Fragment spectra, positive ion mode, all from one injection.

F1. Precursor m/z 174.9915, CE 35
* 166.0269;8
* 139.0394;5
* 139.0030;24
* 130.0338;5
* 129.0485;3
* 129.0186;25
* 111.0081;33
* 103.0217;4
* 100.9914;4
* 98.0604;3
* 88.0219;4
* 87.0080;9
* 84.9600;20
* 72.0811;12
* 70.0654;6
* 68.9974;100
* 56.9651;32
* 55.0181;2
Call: Fragments with one fitting formula: 111.0081 C5H3O3+, 87.0080 C3H3O3+. Formula: undetermined. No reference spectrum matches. Observed at 102 s.

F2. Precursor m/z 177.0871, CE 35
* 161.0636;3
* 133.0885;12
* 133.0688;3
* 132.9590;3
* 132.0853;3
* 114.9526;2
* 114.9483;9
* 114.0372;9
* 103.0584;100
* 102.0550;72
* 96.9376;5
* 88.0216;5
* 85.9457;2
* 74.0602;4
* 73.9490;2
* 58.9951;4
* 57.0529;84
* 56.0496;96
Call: Composition C6H13N2O4+; not identified further. Much of the strong signal is not assigned to this ion. Observed at 103 s.

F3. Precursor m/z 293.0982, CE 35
* 223.0128;4
* 162.0650;80
* 161.0640;29
* 161.0123;9
* 160.0605;89 <C6H10NO4+ (C4H7NO4 lost)>
* 143.0015;5
* 134.0700;45
* 133.0690;27
* 132.0656;100 <C5H10NO3+ (C5H7NO5 lost)>
* 116.0593;6
* 115.0584;5
* 114.0550;22 <C5H8NO2+ (C5H9NO6 lost)>
* 102.0550;11 <C4H8NO2+ (C6H9NO6 lost)>
* 88.0394;13 <C3H6NO2+>
* 87.0635;5
* 86.0601;32 <C4H8NO+>
* 74.0601;19 <C3H8NO+>
* 60.0445;8 <C2H6NO+>
Call: [M+H]+ of C10H16N2O8, probably EDTA, O=C(O)CN(CCN(CC(=O)O)CC(=O)O)CC(=O)O. Likely class: Carboxylic acids and derivatives. Confidence 0.77. Observed at 103 s.
Possible structures for C10H16N2O8 [M+H]+ (probability): 0.77 EDTA, O=C(O)CN(CCN(CC(=O)O)CC(=O)O)CC(=O)O; 0.03 CC(N(CC(=O)O)CC(=O)O)N(CC(=O)O)CC(=O)O; 0.20 something else

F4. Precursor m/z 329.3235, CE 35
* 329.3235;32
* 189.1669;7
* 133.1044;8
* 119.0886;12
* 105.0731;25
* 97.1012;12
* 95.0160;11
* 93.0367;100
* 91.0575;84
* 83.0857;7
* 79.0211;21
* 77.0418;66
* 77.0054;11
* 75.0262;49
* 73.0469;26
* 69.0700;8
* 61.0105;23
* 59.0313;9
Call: Fragments with one fitting formula: 97.1012 C7H13+, 83.0857 C6H11+, 69.0700 C5H9+. Formula: undetermined. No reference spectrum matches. Observed at 103 s.

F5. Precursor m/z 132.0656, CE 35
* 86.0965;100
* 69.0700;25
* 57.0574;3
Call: Best ion formula, uncertain: C5H10NO3+. This ion alone may not settle the call. Much of the strong signal is not assigned to this ion. The spectrum may be mixed. Observed at 104 s.

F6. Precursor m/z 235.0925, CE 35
* 219.0864;7
* 191.0914;14
* 189.0869;6 <C7H13N2O4+ (CH2O2 lost)>
* 162.0648;22
* 161.0640;6
* 160.0602;12 <C6H10NO4+ (C2H5NO2 lost)>
* 134.0698;18
* 133.0686;10
* 132.0655;24 <C5H10NO3+ (C3H5NO3 lost)>
* 131.0855;9
* 104.0592;45
* 103.0583;25
* 102.0549;100 <C4H8NO2+ (C4H7NO4 lost)>
* 91.0544;6 <C7H7+ (CH8N2O6 lost)>
* 86.0600;13 <C4H8NO+ (C4H7NO5 lost)>
* 74.0600;9 <C3H8NO+ (C5H7NO5 lost)>
* 57.0529;13
* 56.0495;89 <C3H6N+ (C5H9NO6 lost)>
Call: Tentatively Ethylenediaminetriacetic acid, O=C(O)CNCCN(CC(=O)O)CC(=O)O (C8H14N2O6, [M+H]+). Confidence 0.61. Observed at 104 s.
Possible structures for C8H14N2O6 [M+H]+ (probability): 0.61 Ethylenediaminetriacetic acid, O=C(O)CNCCN(CC(=O)O)CC(=O)O; 0.39 something else

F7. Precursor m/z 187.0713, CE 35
* 187.0714;100 <C7H11N2O4+ precursor>
* 169.0357;34
* 142.0737;14
* 141.0660;4 <C6H9N2O2+ (CH2O2 lost)>
* 141.0408;17
* 130.0499;8 <C5H8NO3+ (C2H3NO lost)>
* 126.0297;7
* 102.0550;5 <C4H8NO2+ (C3H3NO2 lost)>
* 98.9843;7
* 98.0349;5
* 97.0761;39 <C5H9N2+ (C2H2O4 lost)>
* 88.0217;5
* 85.0761;8 <C4H9N2+ (C3H2O4 lost)>
* 84.0683;5
* 83.0605;12 <C4H7N2+ (C3H4O4 lost)>
* 70.0652;18 <C4H8N+ (C3H3NO4 lost)>
* 70.0400;7
* 56.0496;12 <C3H6N+ (C4H5NO4 lost)>
Call: Composition C7H11N2O4+; not identified further. This scan alone may not settle the call. Confidence 0.97. Observed at 104 s.

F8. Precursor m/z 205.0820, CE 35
* 160.0604;4
* 149.0231;14
* 132.0655;4
* 130.0497;38 <C5H8NO3+ (C2H5NO2 lost)>
* 121.0283;3
* 116.0705;13 <C5H10NO2+ (C2H3NO3 lost)>
* 102.0548;6 <C4H8NO2+ (C3H5NO3 lost)>
* 86.0317;4
* 85.0284;6 <C4H5O2+ (C3H8N2O3 lost)>
* 72.0808;100 <C4H10N+ (C3H3NO5 lost)>
* 72.0444;10 <C3H6NO+ (C4H7NO4 lost)>
* 70.0652;4 <C4H8N+ (C3H5NO5 lost)>
* 57.0699;5 <C4H9+ (C3H4N2O5 lost)>
* 56.0495;16 <C3H6N+ (C4H7NO5 lost)>
Call: C7H13N2O5+; most likely C7H12N2O5 as [M+H]+. No structure assigned. Confidence 0.73. The spectrum may be mixed. Observed at 104 s.

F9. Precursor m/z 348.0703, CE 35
* 305.0278;7 <C8H10N4O7P+ (C2H5N lost)>
* 261.0379;4 <C7H10N4O5P+ (C3H5NO2 lost)>
* 259.0217;2
* 233.0431;7 <C6H10N4O4P+ (C4H5NO3 lost)>
* 215.0327;4
* 199.0487;3
* 187.0010;3
* 169.0268;2
* 161.9693;3
* 159.0062;3
* 137.0651;85
* 137.0589;28
* 136.0618;100 <C5H6N5+>
* 112.0996;5
* 98.0318;6
* 97.0284;8 <C5H5O2+>
Call: [M+H]+ of C10H14N5O7P; probably adenosine 5'-monophosphate, Nc1ncnc2c1ncn2C1OC(COP(=O)(O)O)C(O)C1O or a near isomer. Confidence 0.83. Observed at 105 s.
Possible structures for C10H14N5O7P [M+H]+ (probability): 0.26 adenosine 5'-monophosphate, Nc1ncnc2c1ncn2C1OC(COP(=O)(O)O)C(O)C1O; 0.08 2'-Adenylic acid, Nc1ncnc2c1ncn2C1OC(CO)C(O)C1OP(=O)(O)O; 0.04 3'-AMP, Nc1ncnc2c1ncn2C1OC(CO)C(OP(=O)(O)O)C1O; 0.03 Alpha-adenosine monophosphate, Nc1ncnc2ncn(C3OC(COP(=O)(O)O)C(O)C3O)c12; 0.03 7-(5-O-phosphono-ribofuranosyl)-7H-purin-2-amine, N=c1nc2ncn(C3OC(COP(=O)(O)O)C(O)C3O)c2c[nH]1; 0.56 something else

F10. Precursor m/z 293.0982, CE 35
* 249.0979;4
* 162.0651;80
* 161.0639;32
* 160.0605;90 <C6H10NO4+ (C4H7NO4 lost)>
* 134.0700;47
* 133.0690;28
* 132.0656;100 <C5H10NO3+ (C5H7NO5 lost)>
* 116.0592;6
* 115.0584;6
* 114.0550;22 <C5H8NO2+ (C5H9NO6 lost)>
* 102.0550;10 <C4H8NO2+ (C6H9NO6 lost)>
* 90.0436;4
* 88.0644;5
* 88.0394;16 <C3H6NO2+>
* 87.0635;6
* 86.0601;34 <C4H8NO+>
* 74.0601;23 <C3H8NO+>
* 60.0445;9 <C2H6NO+>
Call: [M+H]+ of C10H16N2O8, probably EDTA, O=C(O)CN(CCN(CC(=O)O)CC(=O)O)CC(=O)O. Confidence 0.77. Observed at 106 s.
Possible structures for C10H16N2O8 [M+H]+ (probability): 0.77 EDTA, O=C(O)CN(CCN(CC(=O)O)CC(=O)O)CC(=O)O; 0.03 CC(N(CC(=O)O)CC(=O)O)N(CC(=O)O)CC(=O)O; 0.20 something else

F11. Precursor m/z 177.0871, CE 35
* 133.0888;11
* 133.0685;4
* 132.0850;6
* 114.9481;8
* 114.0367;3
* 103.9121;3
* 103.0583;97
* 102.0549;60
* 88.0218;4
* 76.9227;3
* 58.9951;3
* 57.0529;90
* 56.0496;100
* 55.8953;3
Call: [M+H]+ of C6H12N2O4, probably Ethylenediaminediacetic acid, O=C(O)CNCCNCC(=O)O. Much of the strong signal is not assigned to this ion. Observed at 106 s.

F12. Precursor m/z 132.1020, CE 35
* 88.1032;30
* 88.0969;4
* 88.0394;11 <C3H6NO2+ (C3H8 lost)>
* 87.0998;21
* 86.0965;100 <C5H12N+ (CH2O2 lost)>
* 71.0767;7
* 70.0733;5
* 69.0700;21 <C5H9+ (CH5NO2 lost)>
* 60.0445;7 <C2H6NO+ (C4H8O lost)>
* 57.0574;2
Call: Tentatively Isoleucine, CCC(C)C(N)C(=O)O or a related isomer (C6H13NO2, [M+H]+). Confidence 0.58. Observed at 107 s.
Possible structures for C6H13NO2 [M+H]+ (probability): 0.58 Isoleucine, CCC(C)C(N)C(=O)O; 0.07 Leucine, CC(C)CC(N)C(=O)O; 0.35 something else

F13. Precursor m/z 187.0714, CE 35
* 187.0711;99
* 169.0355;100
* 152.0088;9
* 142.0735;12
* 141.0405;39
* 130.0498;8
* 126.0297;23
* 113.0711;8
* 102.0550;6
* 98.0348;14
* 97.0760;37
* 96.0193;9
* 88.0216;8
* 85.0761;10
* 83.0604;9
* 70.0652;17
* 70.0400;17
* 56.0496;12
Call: Composition C7H11N2O4+; not identified further. This scan alone may not settle the call. Observed at 107 s.

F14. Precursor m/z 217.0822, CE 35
* 217.0821;6 <C8H13N2O5+ precursor>
* 189.0869;40 <C7H13N2O4+ (CO lost)>
* 189.0781;7
* 143.0815;21 <C6H11N2O2+ (C2H2O3 lost)>
* 130.0498;21 <C5H8NO3+ (C3H5NO2 lost)>
* 116.0707;9 <C5H10NO2+ (C3H3NO3 lost)>
* 102.0550;100 <C4H8NO2+ (C4H5NO3 lost)>
* 100.0873;5
* 70.0652;5 <C4H8N+ (C4H5NO5 lost)>
* 58.0650;5 <C3H8N+ (C5H5NO5 lost)>
* 56.0496;58 <C3H6N+ (C5H7NO5 lost)>
Call: C8H13N2O5+; most likely C8H12N2O5 as [M+H]+. No structure assigned. Likely class: Carboxylic acids and derivatives. Confidence 0.80. Observed at 108 s.
Possible structures (probability): 0.29 2-[4-(carboxymethyl)-3-oxopiperazin-1-yl]acetic acid, O=C(O)CN1CCN(CC(=O)O)C(=O)C1 as [M+H]+; 0.18 Ethylenediaminetriacetic acid, O=C(O)CNCCN(CC(=O)O)CC(=O)O as [M+H-H2O]+; 0.53 something else

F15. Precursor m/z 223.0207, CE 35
* 195.2369;5
* 177.9989;6 <C5H8NO2S2+ (CH3NO lost)>
* 166.1259;5
* 149.0231;40
* 122.0270;100 <C3H8NO2S+ (C3H3NOS lost)>
* 105.0006;10 <C3H5O2S+ (C3H6N2OS lost)>
* 76.0215;17 <C2H6NS+ (C4H5NO3S lost)>
* 74.0060;28 <C2H4NS+ (C4H7NO3S lost)>
Call: C6H11N2O3S2+; most likely C6H10N2O3S2 as [M+H]+. No structure assigned. Confidence 0.72. Observed at 108 s.

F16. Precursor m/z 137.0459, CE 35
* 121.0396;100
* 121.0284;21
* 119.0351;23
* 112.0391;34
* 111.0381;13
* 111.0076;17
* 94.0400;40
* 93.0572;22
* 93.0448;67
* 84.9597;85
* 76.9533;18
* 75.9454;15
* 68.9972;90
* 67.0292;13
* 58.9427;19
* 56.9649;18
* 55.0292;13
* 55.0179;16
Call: Best ion formula, uncertain: C5H5N4O+. Much of the strong signal is not assigned to this ion. Observed at 109 s.

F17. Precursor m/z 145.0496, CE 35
* 145.0493;11 <C6H9O4+ precursor>
* 127.0390;13 <C6H7O3+ (H2O lost)>
* 101.0234;6 <C4H5O3+ (C2H4O lost)>
* 99.0441;72 <C5H7O2+ (CH2O2 lost)>
* 93.0367;7
* 86.0601;100
* 85.0285;15 <C4H5O2+ (C2H4O2 lost)>
* 84.9598;12
* 83.0128;35 <C4H3O2+ (C2H6O2 lost)>
* 81.0335;10 <C5H5O+ (CH2O2 + H2O lost)>
* 72.0445;4
* 71.0492;20 <C4H7O+ (C2H2O3 lost)>
* 71.0128;7 <C3H3O2+ (C3H6O2 lost)>
* 69.0336;8 <C4H5O+ (C2H4O3 lost)>
* 58.0653;5
* 57.0336;5 <C3H5O+ (C3H4O3 lost)>
* 55.0179;12 <C3H3O+ (C3H6O3 lost)>
* 53.0387;17 <C4H5+ (C2H4O4 lost)>
Call: Composition C6H9O4+; not identified further. Confidence 0.99. Observed at 109 s.

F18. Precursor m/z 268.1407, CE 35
* 138.0491;78
* 138.0429;20 <C6H6N2O2+•>
* 137.0458;100 <C5H5N4O+ (C6H13NO2 lost)>
* 133.1053;7
* 132.1019;8 <C6H14NO2+ (C5H4N4O lost)>
* 87.0998;12
* 86.0965;19 <C5H12N+ (C6H6N4O3 lost)>
* 69.0700;2
Call: C11H18N5O3+; most likely C11H17N5O3 as [M+H]+. No structure assigned. This scan alone may not settle the call. Confidence 0.84. Observed at 109 s.

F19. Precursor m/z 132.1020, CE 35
* 88.1032;31
* 88.0969;5
* 88.0394;8 <C3H6NO2+ (C3H8 lost)>
* 87.0998;21
* 86.0965;100 <C5H12N+ (CH2O2 lost)>
* 69.0700;8 <C5H9+ (CH5NO2 lost)>
* 60.0445;5 <C2H6NO+ (C4H8O lost)>
Call: Tentatively Isoleucine, CCC(C)C(N)C(=O)O or a related isomer (C6H13NO2, [M+H]+). Confidence 0.59. Observed at 109 s.
Possible structures for C6H13NO2 [M+H]+ (probability): 0.59 Isoleucine, CCC(C)C(N)C(=O)O; 0.07 Leucine, CC(C)CC(N)C(=O)O; 0.34 something else

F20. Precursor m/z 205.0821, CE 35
* 160.0605;2
* 149.0233;16
* 132.0655;3
* 130.0499;38 <C5H8NO3+ (C2H5NO2 lost)>
* 121.0285;3
* 116.0707;14 <C5H10NO2+ (C2H3NO3 lost)>
* 102.0550;7 <C4H8NO2+ (C3H5NO3 lost)>
* 86.0319;2
* 85.0285;3
* 73.0285;2
* 72.0809;100 <C4H10N+ (C3H3NO5 lost)>
* 72.0445;11 <C3H6NO+ (C4H7NO4 lost)>
* 70.0653;5 <C4H8N+ (C3H5NO5 lost)>
* 65.0388;3
* 57.0700;6 <C4H9+ (C3H4N2O5 lost)>
* 56.0496;18 <C3H6N+ (C4H7NO5 lost)>
Call: C7H13N2O5+; most likely C7H12N2O5 as [M+H]+. No structure assigned. Likely class: Carboxylic acids and derivatives. Confidence 0.73. The spectrum may be mixed. Observed at 110 s.

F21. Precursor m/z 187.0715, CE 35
* 187.0714;100 <C7H11N2O4+ precursor>
* 169.0357;57
* 142.0737;12
* 141.0407;23
* 130.0499;8 <C5H8NO3+ (C2H3NO lost)>
* 126.0299;10
* 113.0710;11 <C5H9N2O+ (C2H2O3 lost)>
* 102.0551;7 <C4H8NO2+ (C3H3NO2 lost)>
* 98.0350;11
* 97.0761;36 <C5H9N2+ (C2H2O4 lost)>
* 96.0195;5
* 88.0217;5
* 85.0761;8 <C4H9N2+ (C3H2O4 lost)>
* 83.0605;13 <C4H7N2+ (C3H4O4 lost)>
* 72.0809;7 <C4H10N+ (C3HNO4 lost)>
* 70.0652;15 <C4H8N+ (C3H3NO4 lost)>
* 70.0401;9
* 56.0496;15 <C3H6N+ (C4H5NO4 lost)>
Call: Composition C7H11N2O4+; not identified further. This scan alone may not settle the call. Confidence 0.97. Observed at 110 s.

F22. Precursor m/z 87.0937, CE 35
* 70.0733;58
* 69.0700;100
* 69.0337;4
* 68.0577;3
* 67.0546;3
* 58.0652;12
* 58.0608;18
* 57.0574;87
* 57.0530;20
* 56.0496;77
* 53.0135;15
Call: Fragments with one fitting formula: 58.0652 C3H8N+, 56.0496 C3H6N+. Formula: undetermined. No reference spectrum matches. The spectrum may be mixed. Observed at 110 s.

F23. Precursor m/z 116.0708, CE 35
* 116.0706;14 <C5H10NO2+ precursor>
* 70.0652;100 <C4H8N+ (CH2O2 lost)>
Call: C5H10NO2+; most likely C5H9NO2 as [M+H]+. No structure assigned. Likely class: Carboxylic acids and derivatives. Confidence 0.74. Observed at 110 s.
Possible structures for C5H9NO2 [M+H]+ (probability): 0.17 Proline, O=C(O)C1CCCN1; 0.83 something else

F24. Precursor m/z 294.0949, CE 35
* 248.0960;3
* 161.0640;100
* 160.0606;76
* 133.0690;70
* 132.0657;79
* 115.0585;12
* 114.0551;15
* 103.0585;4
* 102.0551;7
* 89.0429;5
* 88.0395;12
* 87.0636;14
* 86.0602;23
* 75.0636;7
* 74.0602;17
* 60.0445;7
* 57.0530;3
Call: Fragments with one fitting formula: 160.0606 C6H10NO4+, 132.0657 C5H10NO3+, 114.0551 C5H8NO2+, 102.0551 C4H8NO2+, 88.0395 C3H6NO2+, 86.0602 C4H8NO+, 74.0602 C3H8NO+, 60.0445 C2H6NO+. Formula: undetermined. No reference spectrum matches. The spectrum may be mixed. Observed at 111 s.

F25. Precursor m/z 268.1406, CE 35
* 138.0490;72
* 138.0428;19 <C6H6N2O2+•>
* 137.0457;100 <C5H5N4O+ (C6H13NO2 lost)>
* 133.1052;6
* 132.1018;6 <C6H14NO2+ (C5H4N4O lost)>
* 87.0998;10
* 86.0965;15 <C5H12N+ (C6H6N4O3 lost)>
Call: C11H18N5O3+; most likely C11H17N5O3 as [M+H]+. No structure assigned. Likely class: Carboxylic acids and derivatives. This scan alone may not settle the call. Confidence 0.84. Observed at 111 s.

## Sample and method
Mass spectrometer: Thermo Orbitrap ID-X tribrid
Study design: Plasma metabolomics of adult COVID-19 patients to find metabolite changes linked to disease severity (non-severe outpatients versus severe hospitalized patients).
Run type: pooled QC
Sample metadata: material: Blood (plasma); chromatography: Reversed phase; Thermo Accucore C18 (100 2.1mm, 2.6um)
Title: Metabolomics of COVID patients
